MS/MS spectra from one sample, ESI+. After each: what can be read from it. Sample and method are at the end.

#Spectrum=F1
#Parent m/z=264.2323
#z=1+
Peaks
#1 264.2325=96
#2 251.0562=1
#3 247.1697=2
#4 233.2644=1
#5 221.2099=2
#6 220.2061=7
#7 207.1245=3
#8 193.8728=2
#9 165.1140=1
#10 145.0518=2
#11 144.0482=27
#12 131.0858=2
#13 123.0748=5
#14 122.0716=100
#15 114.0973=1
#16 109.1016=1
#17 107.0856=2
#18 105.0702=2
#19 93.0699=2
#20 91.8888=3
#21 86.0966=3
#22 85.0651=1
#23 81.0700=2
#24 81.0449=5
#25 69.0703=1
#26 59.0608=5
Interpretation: Ion formula probably C17H30NO+. The call may need more than this one scan. It comes off at 239 s.

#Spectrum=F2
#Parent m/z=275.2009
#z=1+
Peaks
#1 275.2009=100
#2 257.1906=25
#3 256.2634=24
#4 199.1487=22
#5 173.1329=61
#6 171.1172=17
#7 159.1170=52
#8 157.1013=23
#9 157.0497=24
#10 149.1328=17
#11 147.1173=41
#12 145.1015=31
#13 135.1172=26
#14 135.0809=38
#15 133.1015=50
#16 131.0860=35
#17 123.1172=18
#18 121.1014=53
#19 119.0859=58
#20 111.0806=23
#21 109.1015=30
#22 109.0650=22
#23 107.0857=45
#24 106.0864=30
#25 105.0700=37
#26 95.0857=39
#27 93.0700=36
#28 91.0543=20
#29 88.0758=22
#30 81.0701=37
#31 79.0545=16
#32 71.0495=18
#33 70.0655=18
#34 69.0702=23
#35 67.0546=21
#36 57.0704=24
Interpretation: Mass differences fit H2O to 257.1906. Low-mass fragments fit 173.1329 C13H17+, 171.1172 C13H15+, 159.1170 C12H15+, 157.1013 C12H13+, 149.1328 C11H17+, 147.1173 C11H15+, 145.1015 C11H13+, 135.1172 C10H15+, 135.0809 C9H11O+, 133.1015 C10H13+, 131.0860 C10H11+, 123.1172 C9H15+, 121.1014 C9H13+, 119.0859 C9H11+, 111.0806 C7H11O+, 109.1015 C8H13+, 109.0650 C7H9O+, 107.0857 C8H11+, 105.0700 C8H9+, 95.0857 C7H11+, 93.0700 C7H9+, 91.0543 C7H7+, 81.0701 C6H9+, 79.0545 C6H7+, 71.0495 C4H7O+, 70.0655 C4H8N+, 69.0702 C5H9+, 67.0546 C5H7+, 57.0704 C4H9+. Often a marker: 91.0543 (benzyl or tropylium), 70.0655 (proline immonium); isomers are possible. It comes off at 273 s.

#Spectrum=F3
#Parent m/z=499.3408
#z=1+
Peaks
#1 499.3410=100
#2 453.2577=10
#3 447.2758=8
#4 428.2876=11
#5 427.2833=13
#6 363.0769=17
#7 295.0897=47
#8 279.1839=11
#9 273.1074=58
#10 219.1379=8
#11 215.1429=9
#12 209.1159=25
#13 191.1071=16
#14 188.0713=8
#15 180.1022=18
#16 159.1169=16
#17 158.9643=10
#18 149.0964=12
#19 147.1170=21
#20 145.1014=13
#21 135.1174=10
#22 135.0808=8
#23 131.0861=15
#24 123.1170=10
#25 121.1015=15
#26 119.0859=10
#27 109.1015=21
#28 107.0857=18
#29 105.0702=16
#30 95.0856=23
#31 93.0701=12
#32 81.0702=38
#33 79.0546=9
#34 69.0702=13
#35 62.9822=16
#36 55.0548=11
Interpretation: Low-mass fragments fit 159.1169 C12H15+, 149.0964 C10H13O+, 147.1170 C11H15+, 145.1014 C11H13+, 135.1174 C10H15+, 135.0808 C9H11O+, 131.0861 C10H11+, 123.1170 C9H15+, 121.1015 C9H13+, 119.0859 C9H11+, 109.1015 C8H13+, 107.0857 C8H11+, 105.0702 C8H9+, 95.0856 C7H11+, 93.0701 C7H9+, 81.0702 C6H9+, 79.0546 C6H7+, 69.0702 C5H9+, 55.0548 C4H7+. It comes off at 261 s.

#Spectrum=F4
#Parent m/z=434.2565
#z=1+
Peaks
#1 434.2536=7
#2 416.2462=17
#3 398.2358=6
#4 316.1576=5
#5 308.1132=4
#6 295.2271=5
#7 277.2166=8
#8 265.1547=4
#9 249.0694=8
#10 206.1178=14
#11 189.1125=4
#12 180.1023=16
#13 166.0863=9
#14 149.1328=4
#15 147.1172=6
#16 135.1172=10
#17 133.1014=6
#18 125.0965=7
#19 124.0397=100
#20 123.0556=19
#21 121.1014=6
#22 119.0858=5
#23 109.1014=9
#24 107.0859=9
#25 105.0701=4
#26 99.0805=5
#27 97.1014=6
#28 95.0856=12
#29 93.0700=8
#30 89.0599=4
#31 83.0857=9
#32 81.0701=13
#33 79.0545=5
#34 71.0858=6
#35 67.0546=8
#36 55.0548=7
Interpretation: Mass differences fit H2O to 416.2462. Low-mass fragments fit 147.1172 C11H15+, 135.1172 C10H15+, 133.1014 C10H13+, 125.0965 C8H13O+, 124.0397 C6H6NO2+, 123.0556 C6H7N2O+, 121.1014 C9H13+, 119.0858 C9H11+, 109.1014 C8H13+, 107.0859 C8H11+, 99.0805 C6H11O+, 97.1014 C7H13+, 95.0856 C7H11+, 93.0700 C7H9+, 83.0857 C6H11+, 81.0701 C6H9+, 79.0545 C6H7+, 71.0858 C5H11+, 67.0546 C5H7+, 55.0548 C4H7+. Candidate ion formulas, none certain: C25H32N5O2+ (96% of fragment height); C21H40NO6S+ (90% of fragment height). It comes off at 212 s.

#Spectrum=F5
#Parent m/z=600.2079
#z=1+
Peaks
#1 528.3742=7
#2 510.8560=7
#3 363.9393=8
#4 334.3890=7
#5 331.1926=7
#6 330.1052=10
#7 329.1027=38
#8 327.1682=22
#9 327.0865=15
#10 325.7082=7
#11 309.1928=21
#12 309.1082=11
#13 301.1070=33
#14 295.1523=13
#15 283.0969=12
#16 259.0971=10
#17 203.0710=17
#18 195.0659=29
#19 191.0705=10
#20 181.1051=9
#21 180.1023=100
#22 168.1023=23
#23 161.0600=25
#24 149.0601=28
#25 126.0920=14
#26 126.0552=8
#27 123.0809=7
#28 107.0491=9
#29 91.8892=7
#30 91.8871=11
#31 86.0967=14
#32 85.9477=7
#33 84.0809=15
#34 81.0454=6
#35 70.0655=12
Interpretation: Low-mass fragments fit 168.1023 C9H14NO2+, 126.0920 C7H12NO+, 126.0552 C6H8NO2+, 123.0809 C8H11O+, 107.0491 C7H7O+, 86.0967 C5H12N+, 84.0809 C5H10N+, 70.0655 C4H8N+. Often a marker: 84.0809 (lysine or pipecolate immonium); isomers are possible. It comes off at 214 s.

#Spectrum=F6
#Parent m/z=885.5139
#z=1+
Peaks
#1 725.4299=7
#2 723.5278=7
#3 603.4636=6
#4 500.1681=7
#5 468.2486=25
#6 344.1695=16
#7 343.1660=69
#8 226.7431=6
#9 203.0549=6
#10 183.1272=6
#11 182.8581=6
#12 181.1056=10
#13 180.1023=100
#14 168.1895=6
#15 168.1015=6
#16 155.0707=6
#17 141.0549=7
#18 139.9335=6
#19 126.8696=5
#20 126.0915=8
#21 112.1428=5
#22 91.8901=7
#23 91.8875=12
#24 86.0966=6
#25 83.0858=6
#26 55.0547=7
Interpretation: Low-mass fragments fit 155.0707 C8H11O3+, 141.0549 C7H9O3+, 126.0915 C7H12NO+, 86.0966 C5H12N+, 83.0858 C6H11+, 55.0547 C4H7+. It comes off at 234 s.

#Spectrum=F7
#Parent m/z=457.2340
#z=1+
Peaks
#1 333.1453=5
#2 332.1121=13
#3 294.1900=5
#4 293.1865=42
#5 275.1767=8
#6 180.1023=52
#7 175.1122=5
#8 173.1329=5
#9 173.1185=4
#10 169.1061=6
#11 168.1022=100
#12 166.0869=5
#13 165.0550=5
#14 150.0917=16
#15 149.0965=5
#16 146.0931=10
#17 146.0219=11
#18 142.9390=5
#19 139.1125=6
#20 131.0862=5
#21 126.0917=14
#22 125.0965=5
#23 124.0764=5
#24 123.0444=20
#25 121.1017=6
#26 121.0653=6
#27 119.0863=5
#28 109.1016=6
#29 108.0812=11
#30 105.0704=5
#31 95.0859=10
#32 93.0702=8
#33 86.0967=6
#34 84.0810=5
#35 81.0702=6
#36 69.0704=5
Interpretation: Low-mass fragments fit 173.1329 C13H17+, 168.1022 C9H14NO2+, 150.0917 C9H12NO+, 146.0931 C5H12N3O2+, 139.1125 C9H15O+, 131.0862 C10H11+, 126.0917 C7H12NO+, 125.0965 C8H13O+, 123.0444 C7H7O2+, 121.1017 C9H13+, 121.0653 C8H9O+, 109.1016 C8H13+, 108.0812 C7H10N+, 105.0704 C8H9+, 95.0859 C7H11+, 93.0702 C7H9+, 86.0967 C5H12N+, 84.0810 C5H10N+, 81.0702 C6H9+, 69.0704 C5H9+. It comes off at 212 s.

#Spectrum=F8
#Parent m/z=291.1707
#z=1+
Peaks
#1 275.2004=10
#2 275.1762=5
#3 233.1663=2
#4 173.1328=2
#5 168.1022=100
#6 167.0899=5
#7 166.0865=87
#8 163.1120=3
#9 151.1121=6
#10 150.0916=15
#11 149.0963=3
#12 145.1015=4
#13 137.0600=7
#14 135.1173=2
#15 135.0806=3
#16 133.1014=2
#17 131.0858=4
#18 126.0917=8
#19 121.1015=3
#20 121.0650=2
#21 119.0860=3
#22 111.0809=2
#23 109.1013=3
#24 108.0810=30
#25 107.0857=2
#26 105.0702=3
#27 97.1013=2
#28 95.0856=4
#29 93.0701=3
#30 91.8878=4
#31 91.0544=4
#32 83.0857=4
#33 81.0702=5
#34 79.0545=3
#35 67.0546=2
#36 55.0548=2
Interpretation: Candidate ion formulas, none certain: C16H23N2O3+ (88% of fragment height). Top candidate: [M+H]+ of C16H22N2O3. If C16H23N2O3+: fragments: 168.1022 C9H14NO2+, 166.0865 C9H12NO2+, 151.1121 C10H15O+, 150.0916 C9H12NO+, 137.0600 C8H9O2+, 131.0858 C10H11+, 126.0917 C7H12NO+, 108.0810 C7H10N+, 95.0856 C7H11+, 91.0544 C7H7+, 83.0857 C6H11+, 81.0702 C6H9+. It comes off at 253 s.

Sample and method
Organism: Homo sapiens
MS platform: Q Exactive
Material: feces
Extract: methanol-water (1:1)
Treatment: vegan diet
Method: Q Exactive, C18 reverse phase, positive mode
Material form: lyophilized
Title: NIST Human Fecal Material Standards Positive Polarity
